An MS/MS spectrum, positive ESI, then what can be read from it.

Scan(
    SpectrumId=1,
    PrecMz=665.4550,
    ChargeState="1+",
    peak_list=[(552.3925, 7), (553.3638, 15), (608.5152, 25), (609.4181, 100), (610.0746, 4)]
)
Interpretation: Tentatively Tris(2,4-di-tert-butylphenyl)phosphate, CC(C)(C)c1ccc(OP(=O)(Oc2ccc(C(C)(C)C)cc2C(C)(C)C)Oc2ccc(C(C)(C)C)cc2C(C)(C)C)c(C(C)(C)C)c1 (C42H63O4P, [M+H]+). The selected precursor is its M+2 isotope peak. Estimated probability 0.64. RT = 58.8 min

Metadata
Organism: Homo sapiens
Acquired on: LTQ Orbitrap Velos
Study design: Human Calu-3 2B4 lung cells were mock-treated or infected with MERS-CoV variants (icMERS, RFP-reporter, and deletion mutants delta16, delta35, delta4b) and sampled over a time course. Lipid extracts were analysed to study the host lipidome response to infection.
Method: lipidomics, positive mode
Material: Calu-3 2B4 cells
Time: 24 hours
Treatment: mock infection
Title: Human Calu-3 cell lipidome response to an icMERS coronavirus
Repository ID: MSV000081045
